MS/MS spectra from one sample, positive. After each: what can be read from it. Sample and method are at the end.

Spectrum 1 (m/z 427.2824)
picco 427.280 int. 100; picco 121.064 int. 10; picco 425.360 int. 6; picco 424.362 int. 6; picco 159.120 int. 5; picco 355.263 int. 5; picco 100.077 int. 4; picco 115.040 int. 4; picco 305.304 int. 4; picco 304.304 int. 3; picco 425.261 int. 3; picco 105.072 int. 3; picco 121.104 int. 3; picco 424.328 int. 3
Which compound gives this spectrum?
Composition C25H40NaO4+; not identified further. Another ion of the same compound would help confirm this. Retention time: 358 s.

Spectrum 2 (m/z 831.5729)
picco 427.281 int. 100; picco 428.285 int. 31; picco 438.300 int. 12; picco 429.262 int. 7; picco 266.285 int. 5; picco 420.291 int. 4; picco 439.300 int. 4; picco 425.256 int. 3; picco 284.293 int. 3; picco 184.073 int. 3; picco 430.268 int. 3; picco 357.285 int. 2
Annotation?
[2M+Na]+ of C25H40O4; probably methyl (3alpha)-3-hydroxy-12-oxocholan-24-oate, COC(=O)CCC(C)C1CCC2C3CCC4CC(O)CCC4(C)C3CC(=O)C12C or a near isomer. Class: Steroids and steroid derivatives. Another ion of the same compound would help confirm this. Confidence 0.77. Retention time: 359 s.

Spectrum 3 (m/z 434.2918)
picco 179.038 int. 100 = C6H11O4S+; picco 196.064 int. 21 = C6H14NO4S+; picco 120.013 int. 19 = C3H6NO2S+; picco 326.271 int. 19 = C19H36NO3+; picco 434.293 int. 13 = C22H44NO5S+ (precursor); picco 313.262 int. 9; picco 180.040 int. 8; picco 148.006 int. 8 = C4H6NO3S+; picco 178.049 int. 7; picco 107.011 int. 6; picco 147.122 int. 6 = C8H19S+; picco 122.021 int. 6; picco 95.087 int. 6 = C7H11+; picco 280.266 int. 5 = C18H34NO+
Which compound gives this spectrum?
Tentative composition C22H44NO5S+. Class: Carboxylic acids and derivatives. Confidence 0.62. Retention time: 379 s.
Structure candidates for C22H43NO5S [M+H]+, most likely first: CCCCCCCCCCCCCCCC(=O)NC(CSCC(O)CO)C(=O)O (0.34); CCCCCCCCCCCCCCCC(=O)NC(CSC(C)C(O)O)C(=O)O (0.08); 4-ethylsulfonyl-2-(hexadecanoylamino)butanoic acid, CCCCCCCCCCCCCCCC(=O)NC(CCS(=O)(=O)CC)C(=O)O (0.05); CCCCCCCCCCCCCCCC(=O)NC(CSC(CO)CO)C(=O)O (0.03); something else (0.50)

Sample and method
Source given for the study: animalia
Instrument: maXis
Preparation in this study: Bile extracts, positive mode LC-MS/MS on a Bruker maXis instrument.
Material: bile
Method: positive mode LC-MS/MS, maXis
Data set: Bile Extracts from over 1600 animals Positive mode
